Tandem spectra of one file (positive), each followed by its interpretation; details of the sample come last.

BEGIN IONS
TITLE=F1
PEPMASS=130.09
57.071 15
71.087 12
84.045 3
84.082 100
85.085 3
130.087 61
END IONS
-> Unknown. tR 388 s.

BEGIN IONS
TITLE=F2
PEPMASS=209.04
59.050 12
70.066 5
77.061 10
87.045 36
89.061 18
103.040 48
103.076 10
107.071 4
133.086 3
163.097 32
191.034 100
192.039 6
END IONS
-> Not annotated. tR 389 s.

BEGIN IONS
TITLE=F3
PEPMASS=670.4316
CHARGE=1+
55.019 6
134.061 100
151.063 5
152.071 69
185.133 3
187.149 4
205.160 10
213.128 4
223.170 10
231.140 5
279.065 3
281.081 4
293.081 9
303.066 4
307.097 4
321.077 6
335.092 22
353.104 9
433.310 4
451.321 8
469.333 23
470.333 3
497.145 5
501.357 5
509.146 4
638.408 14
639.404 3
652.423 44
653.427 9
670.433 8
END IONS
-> No annotation. tR 390 s.

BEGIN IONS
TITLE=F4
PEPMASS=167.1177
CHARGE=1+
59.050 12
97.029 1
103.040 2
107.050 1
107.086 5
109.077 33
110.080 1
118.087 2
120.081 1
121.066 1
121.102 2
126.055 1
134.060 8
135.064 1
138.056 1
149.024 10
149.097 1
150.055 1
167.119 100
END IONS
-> By mass alone: 121.102 C9H13+, 109.077 C6H9N2+, 107.086 C8H11+. tR 390 s.

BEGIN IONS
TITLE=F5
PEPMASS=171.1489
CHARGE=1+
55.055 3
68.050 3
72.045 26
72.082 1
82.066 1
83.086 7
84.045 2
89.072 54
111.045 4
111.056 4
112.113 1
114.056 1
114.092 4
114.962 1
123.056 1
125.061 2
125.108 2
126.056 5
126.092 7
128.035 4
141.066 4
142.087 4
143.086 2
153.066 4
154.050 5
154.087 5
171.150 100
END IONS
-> By mass alone: 89.072 C3H9N2O+, 83.086 C6H11+, 72.045 C3H6NO+. tR 391 s.

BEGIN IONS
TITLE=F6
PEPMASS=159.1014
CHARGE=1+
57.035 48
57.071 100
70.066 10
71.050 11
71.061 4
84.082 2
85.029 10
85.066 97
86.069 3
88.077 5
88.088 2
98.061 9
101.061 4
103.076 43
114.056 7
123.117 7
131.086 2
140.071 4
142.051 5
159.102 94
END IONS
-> By mass alone: 103.076 C5H11O2+, 85.066 C5H9O+, 71.050 C4H7O+. tR 392 s.

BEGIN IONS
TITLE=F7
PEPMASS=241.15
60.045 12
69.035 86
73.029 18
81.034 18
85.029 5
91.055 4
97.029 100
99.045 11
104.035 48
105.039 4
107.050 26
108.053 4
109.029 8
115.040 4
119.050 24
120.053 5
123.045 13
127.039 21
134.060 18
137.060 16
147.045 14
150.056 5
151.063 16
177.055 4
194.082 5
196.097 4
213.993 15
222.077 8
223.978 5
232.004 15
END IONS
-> By mass alone: 60.045 C2H6NO+. tR 392 s.

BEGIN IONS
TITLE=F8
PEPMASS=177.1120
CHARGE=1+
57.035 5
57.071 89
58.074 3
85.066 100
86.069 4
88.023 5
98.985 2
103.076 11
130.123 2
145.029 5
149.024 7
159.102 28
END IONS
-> By mass alone: 159.102 C8H15O3+, 103.076 C5H11O2+, 85.066 C5H9O+. tR 393 s.

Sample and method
Organism or sample type: Geodermatophilaceae_bacterium
Acquired on: Q Exactive
Preparation in this study: Spent medium analysed by LC-MS/MS on a Q Exactive in positive mode.
Method: Q Exactive, positive mode, LC-MS/MS
Strain: URHA0031
Treatment: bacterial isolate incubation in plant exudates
Material: spent medium
Project: Avena isolates exudates uptake
Tags: Avena, isolates, exudates, uptake
